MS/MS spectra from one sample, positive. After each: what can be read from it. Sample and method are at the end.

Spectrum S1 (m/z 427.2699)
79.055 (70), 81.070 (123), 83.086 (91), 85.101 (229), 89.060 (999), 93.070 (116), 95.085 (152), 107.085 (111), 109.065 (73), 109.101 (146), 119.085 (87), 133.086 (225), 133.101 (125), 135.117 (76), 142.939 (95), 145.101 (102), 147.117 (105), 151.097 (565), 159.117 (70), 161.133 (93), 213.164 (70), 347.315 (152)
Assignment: Fragments with one fitting formula: 159.117 C12H15+, 151.097 C6H15O4+, 145.101 C11H13+, 135.117 C10H15+, 133.101 C10H13+, 133.086 C6H13O3+, 119.085 C9H11+, 109.101 C8H13+, 109.065 C7H9O+, 107.085 C8H11+, 95.085 C7H11+, 93.070 C7H9+, 89.060 C4H9O2+, 85.101 C6H13+, 83.086 C6H11+, 81.070 C6H9+, 79.055 C6H7+. Often a marker: 133.086 (polyethylene glycol unit), 89.060 (polyethylene glycol unit); isomers are possible. Candidate ion formulas, none certain: C23H39O7+ (83% of fragment height). Retention 408 s.

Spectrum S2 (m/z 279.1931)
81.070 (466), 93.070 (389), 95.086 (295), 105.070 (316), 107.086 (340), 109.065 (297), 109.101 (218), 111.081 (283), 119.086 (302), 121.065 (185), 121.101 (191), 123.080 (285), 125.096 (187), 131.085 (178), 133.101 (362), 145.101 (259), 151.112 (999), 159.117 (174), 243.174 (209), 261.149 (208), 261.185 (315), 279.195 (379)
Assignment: Fragments with one fitting formula: 125.096 C8H13O+, 111.081 C7H11O+, 109.101 C8H13+, 95.086 C7H11+, 81.070 C6H9+. Retention 257 s.

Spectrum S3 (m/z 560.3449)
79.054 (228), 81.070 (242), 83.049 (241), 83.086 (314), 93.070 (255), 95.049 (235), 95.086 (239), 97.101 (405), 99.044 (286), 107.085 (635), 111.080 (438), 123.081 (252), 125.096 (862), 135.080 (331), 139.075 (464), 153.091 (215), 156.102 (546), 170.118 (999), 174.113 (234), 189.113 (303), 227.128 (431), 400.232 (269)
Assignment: Fragments with one fitting formula: 174.113 C8H16NO3+, 170.118 C9H16NO2+, 156.102 C8H14NO2+, 125.096 C8H13O+, 111.080 C7H11O+, 107.085 C8H11+, 99.044 C5H7O2+, 97.101 C7H13+, 95.086 C7H11+, 95.049 C6H7O+, 93.070 C7H9+, 83.086 C6H11+, 83.049 C5H7O+, 81.070 C6H9+, 79.054 C6H7+. Candidate ion formulas, none certain: C28H50NO10+ (96% of fragment height). Retention 276 s.

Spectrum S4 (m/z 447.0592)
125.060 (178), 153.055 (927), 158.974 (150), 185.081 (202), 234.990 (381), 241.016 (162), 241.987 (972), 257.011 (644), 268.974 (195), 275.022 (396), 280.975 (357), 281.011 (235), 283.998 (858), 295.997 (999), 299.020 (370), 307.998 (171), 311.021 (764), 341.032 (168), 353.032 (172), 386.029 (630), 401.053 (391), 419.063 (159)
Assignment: Neutral losses: CO to 419.063, CH2O2 to 401.053. Fragments with one fitting formula: 153.055 C8H9O3+, 125.060 C7H9O2+. Candidate ion formulas, none certain: C20H16ClN2O8+ (95% of fragment height). Retention 118 s.

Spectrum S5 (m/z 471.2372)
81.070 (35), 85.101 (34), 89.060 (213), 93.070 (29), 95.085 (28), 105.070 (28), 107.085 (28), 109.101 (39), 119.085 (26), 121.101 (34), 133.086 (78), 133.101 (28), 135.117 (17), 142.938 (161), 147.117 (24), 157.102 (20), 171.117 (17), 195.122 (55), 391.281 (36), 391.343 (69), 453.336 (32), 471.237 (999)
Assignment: Neutral losses: SO3 to 391.281. Fragments with one fitting formula: 171.117 C13H15+, 147.117 C11H15+, 135.117 C10H15+, 133.101 C10H13+, 133.086 C6H13O3+, 121.101 C9H13+, 119.085 C9H11+, 109.101 C8H13+, 107.085 C8H11+, 105.070 C8H9+, 95.085 C7H11+, 93.070 C7H9+, 89.060 C4H9O2+, 85.101 C6H13+, 81.070 C6H9+. Often a marker: 133.086 (polyethylene glycol unit), 89.060 (polyethylene glycol unit); isomers are possible. Retention 411 s.

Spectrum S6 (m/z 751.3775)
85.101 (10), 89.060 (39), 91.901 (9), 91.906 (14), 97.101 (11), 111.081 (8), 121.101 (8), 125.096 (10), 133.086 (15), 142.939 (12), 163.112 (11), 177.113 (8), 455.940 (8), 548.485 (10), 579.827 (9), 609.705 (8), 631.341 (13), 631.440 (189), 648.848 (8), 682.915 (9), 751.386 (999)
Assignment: Fragments with one fitting formula: 163.112 C11H15O+, 133.086 C6H13O3+, 125.096 C8H13O+, 97.101 C7H13+, 89.060 C4H9O2+, 85.101 C6H13+. Often a marker: 89.060 (polyethylene glycol unit); isomers are possible. Retention 372 s.

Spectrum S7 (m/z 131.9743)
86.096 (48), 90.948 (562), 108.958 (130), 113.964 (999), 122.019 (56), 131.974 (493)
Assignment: Reads as inorganic or metal-containing ion. Confidence 0.80. Retention 63 s.

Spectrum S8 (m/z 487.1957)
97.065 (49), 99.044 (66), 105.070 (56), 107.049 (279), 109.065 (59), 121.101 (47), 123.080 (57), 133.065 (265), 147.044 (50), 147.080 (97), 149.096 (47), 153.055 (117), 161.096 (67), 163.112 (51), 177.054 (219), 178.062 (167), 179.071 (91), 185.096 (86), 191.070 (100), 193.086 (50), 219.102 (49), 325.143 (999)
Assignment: Neutral losses: C6H10O5 to 325.143. Candidate ion formulas, none certain: C26H31O9+ (96% of fragment height). Assuming C26H31O9+: main product ions: 325.143 C20H21O4+, 219.102 C13H15O3+, 193.086 C11H13O3+, 191.070 C11H11O3+, 185.096 C13H13O+, 179.071 C10H11O3+, 177.054 C10H9O3+, 163.112 C11H15O+, 161.096 C11H13O+, 153.055 C8H9O3+, 149.096 C10H13O+, 147.080 C10H11O+, 147.044 C9H7O2+, 133.065 C9H9O+, 121.101 C9H13+, 109.065 C7H9O+, 107.049 C7H7O+, 105.070 C8H9+, 99.044 C5H7O2+, 97.065 C6H9O+. Retention 242 s.

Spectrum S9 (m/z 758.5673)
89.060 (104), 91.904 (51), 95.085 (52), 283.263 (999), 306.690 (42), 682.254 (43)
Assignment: Fragments with one fitting formula: 95.085 C7H11+, 89.060 C4H9O2+. Retention 447 s.

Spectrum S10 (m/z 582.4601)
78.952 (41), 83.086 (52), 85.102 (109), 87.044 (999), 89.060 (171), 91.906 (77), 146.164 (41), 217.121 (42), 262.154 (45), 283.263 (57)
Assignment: Fragments with one fitting formula: 89.060 C4H9O2+, 87.044 C4H7O2+, 85.102 C6H13+, 83.086 C6H11+. Often a marker: 89.060 (polyethylene glycol unit); isomers are possible. Retention 466 s.

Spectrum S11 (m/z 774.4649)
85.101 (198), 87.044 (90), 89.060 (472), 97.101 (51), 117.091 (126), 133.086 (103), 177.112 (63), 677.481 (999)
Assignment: Best ion formula, uncertain: C34H73NNaO14S+. This ion alone may not settle the call. Confidence 0.71. Retention 427 s.
Peak formulas, by exact mass: 85.101 = C6H13+; 87.044 = C4H7O2+; 89.060 = C4H9O2+; 97.101 = C7H13+; 117.091 = C6H13O2+; 133.086 = C6H13O3+; 177.112 = C8H17O4+; 677.481 = C34H70NaO11+

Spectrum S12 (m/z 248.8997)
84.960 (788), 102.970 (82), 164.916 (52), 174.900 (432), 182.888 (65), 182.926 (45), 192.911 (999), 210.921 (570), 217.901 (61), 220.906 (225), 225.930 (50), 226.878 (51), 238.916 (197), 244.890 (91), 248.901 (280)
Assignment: Reads as inorganic or metal-containing ion. Confidence 0.80. Retention 590 s.

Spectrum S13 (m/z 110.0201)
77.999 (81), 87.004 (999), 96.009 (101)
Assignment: Probably not a sample metabolite as such: magnesium adduct ion, MgC2H4N3O+. Confidence 0.92. Retention 339 s.

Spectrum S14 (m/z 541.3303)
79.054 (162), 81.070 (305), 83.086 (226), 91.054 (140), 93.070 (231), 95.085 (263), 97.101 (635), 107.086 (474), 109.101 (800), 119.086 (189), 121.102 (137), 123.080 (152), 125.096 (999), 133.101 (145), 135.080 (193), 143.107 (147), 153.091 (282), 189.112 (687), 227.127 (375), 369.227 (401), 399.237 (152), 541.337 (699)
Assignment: Fragments with one fitting formula: 153.091 C9H13O2+, 143.107 C8H15O2+, 133.101 C10H13+, 125.096 C8H13O+, 121.102 C9H13+, 119.086 C9H11+, 109.101 C8H13+, 107.086 C8H11+, 97.101 C7H13+, 95.085 C7H11+, 93.070 C7H9+, 91.054 C7H7+, 83.086 C6H11+, 81.070 C6H9+, 79.054 C6H7+. Candidate ion formulas, none certain: C29H50O7P+ (100% of fragment height). Retention 331 s.

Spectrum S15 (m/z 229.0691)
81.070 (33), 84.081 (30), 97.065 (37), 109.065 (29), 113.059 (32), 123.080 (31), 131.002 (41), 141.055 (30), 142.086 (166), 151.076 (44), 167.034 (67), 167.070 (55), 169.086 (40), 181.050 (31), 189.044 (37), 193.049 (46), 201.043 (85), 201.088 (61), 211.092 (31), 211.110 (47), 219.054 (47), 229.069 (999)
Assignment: Fragments with one fitting formula: 169.086 C9H13O3+, 151.076 C9H11O2+, 141.055 C7H9O3+, 113.059 C6H9O2+, 109.065 C7H9O+, 97.065 C6H9O+, 81.070 C6H9+. Retention 35 s.

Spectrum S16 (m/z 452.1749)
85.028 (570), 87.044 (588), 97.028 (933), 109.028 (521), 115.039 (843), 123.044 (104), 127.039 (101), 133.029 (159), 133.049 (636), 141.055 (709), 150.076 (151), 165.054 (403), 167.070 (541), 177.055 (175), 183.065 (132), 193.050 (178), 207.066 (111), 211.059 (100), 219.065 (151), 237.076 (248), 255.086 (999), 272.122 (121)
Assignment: [M+NH4]+ of C18H26O12; a weak lead is COc1cc(OC2OC(COC3OCC(O)(CO)C3O)C(O)C(O)C2O)ccc1O or something close to it. Confidence 0.52. Retention 32 s.
Structure candidates for C18H26O12 [M+NH4]+, most likely first: COc1cc(OC2OC(COC3OCC(O)(CO)C3O)C(O)C(O)C2O)ccc1O (0.32); COc1cc(OC2OC(CO)C(O)C(O)C2OC2OCC(O)(CO)C2O)ccc1O (0.05); none of these (0.63)
Peak formulas, by exact mass: 85.028 = C4H5O2+; 87.044 = C4H7O2+; 97.028 = C5H5O2+; 109.028 = C6H5O2+; 115.039 = C5H7O3+; 123.044 = C7H7O2+; 127.039 = C6H7O3+; 133.029 = C8H5O2+; 133.049 = C5H9O4+; 141.055 = C7H9O3+; 150.076 = C5H12NO4+; 165.054 = C9H9O3+; 167.070 = C9H11O3+; 177.055 = C10H9O3+; 183.065 = C9H11O4+; 193.050 = C10H9O4+; 211.059 = C10H11O5+; 219.065 = C12H11O4+; 237.076 = C12H13O5+; 255.086 = C12H15O6+

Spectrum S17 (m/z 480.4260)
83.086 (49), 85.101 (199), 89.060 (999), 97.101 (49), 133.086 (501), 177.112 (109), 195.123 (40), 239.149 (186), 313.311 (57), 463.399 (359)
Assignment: [M+NH4]+ of C26H54O6; a weak lead is 2-[2-[2-[2-(2-hexadecoxyethoxy)ethoxy]ethoxy]ethoxy]ethanol, CCCCCCCCCCCCCCCCOCCOCCOCCOCCOCCO or something close to it. Confidence 0.56. Retention 501 s.
Structure candidates for C26H54O6 [M+NH4]+, most likely first: 2-[2-[2-[2-(2-hexadecoxyethoxy)ethoxy]ethoxy]ethoxy]ethanol, CCCCCCCCCCCCCCCCOCCOCCOCCOCCOCCO (0.56); none of these (0.44)
Peak formulas, by exact mass: 83.086 = C6H11+; 85.101 = C6H13+; 97.101 = C7H13+; 195.123 = C8H19O5+; 239.149 = C10H23O6+; 463.399 = C26H55O6+

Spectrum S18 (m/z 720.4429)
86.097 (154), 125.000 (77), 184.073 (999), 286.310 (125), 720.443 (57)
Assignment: Probably PC 28:3;O3, C36H66NO11P, as [M+H]+. Confidence 0.73. Retention 382 s.
Peak formulas, by exact mass: 86.097 = C5H12N+; 125.000 = C2H6O4P+; 184.073 = C5H15NO4P+; 286.310 = C18H40NO+; 720.443 = C36H67NO11P+ (precursor)

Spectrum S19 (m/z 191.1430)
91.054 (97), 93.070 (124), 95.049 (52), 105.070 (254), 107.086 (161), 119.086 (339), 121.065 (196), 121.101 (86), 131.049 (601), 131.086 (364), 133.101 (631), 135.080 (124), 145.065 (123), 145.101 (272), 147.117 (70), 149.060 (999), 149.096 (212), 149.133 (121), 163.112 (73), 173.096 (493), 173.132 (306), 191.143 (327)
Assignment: Composition C13H19O+; not identified further. Confidence 1.00. Retention 152 s.
Structure candidates for C13H18O [M+H]+, most likely first: 4-[(E)-but-2-enylidene]-3,5,5-trimethylcyclohex-2-en-1-one, CC=CC=C1C(C)=CC(=O)CC1(C)C (0.12); 4-(6,6-dimethyl-2-bicyclo[3.1.1]hept-2-enyl)but-3-en-2-one, CC(=O)C=CC1=CCC2CC1C2(C)C (0.08); none of these (0.80)
Peak formulas, by exact mass: 91.054 = C7H7+; 93.070 = C7H9+; 95.049 = C6H7O+; 105.070 = C8H9+; 107.086 = C8H11+; 119.086 = C9H11+; 121.065 = C8H9O+; 121.101 = C9H13+; 131.086 = C10H11+; 133.101 = C10H13+; 145.101 = C11H13+; 147.117 = C11H15+; 149.096 = C10H13O+; 149.133 = C11H17+; 163.112 = C11H15O+; 173.132 = C13H17+; 191.143 = C13H19O+ (precursor)

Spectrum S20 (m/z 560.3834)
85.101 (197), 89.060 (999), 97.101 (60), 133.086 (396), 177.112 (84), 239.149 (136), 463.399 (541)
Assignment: [M+NH4]+ of C26H54O9S; a weak lead is CCCCCCCCCCCCCCCCOCCOCCOCCOCCOCCOS(=O)(=O)O or something close to it. Class: Organic sulfuric acids and derivatives. Confidence 0.53. Retention 497 s.
Structure candidates for C26H54O9S [M+NH4]+, most likely first: CCCCCCCCCCCCCCCCOCCOCCOCCOCCOCCOS(=O)(=O)O (0.53); CCCCCCCCC(CCCCCC)COCCOCCOCCOCCOCCOS(=O)(=O)O (0.05); none of these (0.42)
Peak formulas, by exact mass: 85.101 = C6H13+; 89.060 = C4H9O2+; 97.101 = C7H13+; 133.086 = C6H13O3+; 177.112 = C8H17O4+; 239.149 = C10H23O6+; 463.399 = C26H55O6+

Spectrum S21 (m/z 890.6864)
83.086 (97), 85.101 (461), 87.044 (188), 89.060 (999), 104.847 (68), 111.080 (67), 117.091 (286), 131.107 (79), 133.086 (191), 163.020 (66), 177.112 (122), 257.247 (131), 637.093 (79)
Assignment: Fragments with one fitting formula: 133.086 C6H13O3+, 131.107 C7H15O2+, 117.091 C6H13O2+, 111.080 C7H11O+, 89.060 C4H9O2+, 87.044 C4H7O2+, 85.101 C6H13+, 83.086 C6H11+. Often a marker: 133.086 (polyethylene glycol unit), 89.060 (polyethylene glycol unit); isomers are possible. Retention 450 s.

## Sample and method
Study organism: Homo sapiens
Mass spectrometer: Q Exactive
Material: surface swab
Extract: ethanol
Setting: house
Project: Homechem LCMS data
